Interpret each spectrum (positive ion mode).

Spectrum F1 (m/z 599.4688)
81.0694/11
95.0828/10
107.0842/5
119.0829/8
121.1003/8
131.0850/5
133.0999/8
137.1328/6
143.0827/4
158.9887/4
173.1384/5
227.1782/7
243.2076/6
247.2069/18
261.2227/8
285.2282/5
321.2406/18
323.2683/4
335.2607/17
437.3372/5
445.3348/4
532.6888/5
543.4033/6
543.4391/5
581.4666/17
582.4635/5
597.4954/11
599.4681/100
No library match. No formula scored well. Mass differences fit C4H8 to 543.4033. Small ions: 173.1384 C7H17N4O+, 137.1328 C10H17+. Eluted at 11.8 min.

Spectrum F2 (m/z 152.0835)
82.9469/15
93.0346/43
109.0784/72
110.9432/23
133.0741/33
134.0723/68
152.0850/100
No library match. No formula scored well. Mass differences fit H2O to 134.0723, HNCO to 109.0784. Eluted at 14.0 min.

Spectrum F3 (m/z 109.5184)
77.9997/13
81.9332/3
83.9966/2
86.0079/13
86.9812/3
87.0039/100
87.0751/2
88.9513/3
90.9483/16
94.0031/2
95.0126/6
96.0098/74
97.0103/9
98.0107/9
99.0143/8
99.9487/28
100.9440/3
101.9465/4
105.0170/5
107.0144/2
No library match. No formula scored well. Eluted at 15.0 min.

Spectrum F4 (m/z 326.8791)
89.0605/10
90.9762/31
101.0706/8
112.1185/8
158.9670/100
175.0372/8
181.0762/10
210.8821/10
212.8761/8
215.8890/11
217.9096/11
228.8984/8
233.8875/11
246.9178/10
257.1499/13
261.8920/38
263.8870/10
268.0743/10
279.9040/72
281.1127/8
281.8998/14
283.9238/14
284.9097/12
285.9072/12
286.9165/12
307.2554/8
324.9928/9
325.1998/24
Reads as salt cluster ion (C2H6O6Cl2Na4K+). A better scan would help confirm this. (p = 0.91). Eluted at 13.8 min.

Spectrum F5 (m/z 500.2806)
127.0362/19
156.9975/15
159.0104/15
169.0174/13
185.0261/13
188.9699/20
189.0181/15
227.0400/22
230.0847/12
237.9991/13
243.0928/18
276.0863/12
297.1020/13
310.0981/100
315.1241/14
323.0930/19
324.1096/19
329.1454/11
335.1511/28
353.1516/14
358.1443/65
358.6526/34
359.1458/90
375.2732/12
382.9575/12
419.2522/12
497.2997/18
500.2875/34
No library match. No formula scored well. Eluted at 12.9 min.

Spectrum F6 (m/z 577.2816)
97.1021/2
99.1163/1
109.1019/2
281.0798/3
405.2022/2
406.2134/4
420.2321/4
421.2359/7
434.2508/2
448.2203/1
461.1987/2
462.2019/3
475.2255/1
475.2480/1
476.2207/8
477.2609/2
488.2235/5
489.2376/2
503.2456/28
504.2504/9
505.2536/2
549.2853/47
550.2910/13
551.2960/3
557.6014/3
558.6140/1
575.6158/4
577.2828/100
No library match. Formula candidates: C34H41O8+ (76% of fragment height). Mass differences fit CO to 549.2853. Small ions: 109.1019 C8H13+. Eluted at 11.6 min.

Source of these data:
Organism or sample type: Citrus sinensis
Mass spectrometer: maXis 4G
Preparation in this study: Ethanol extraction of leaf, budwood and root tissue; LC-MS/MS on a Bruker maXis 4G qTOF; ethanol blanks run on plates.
Genotype: rootstock Sour Orange
Setting: orchard grove
Extract: ethanol
Disease rating: 4
Material: Leaf
Health: Sick
Strain: Parson Brown scion
Dataset: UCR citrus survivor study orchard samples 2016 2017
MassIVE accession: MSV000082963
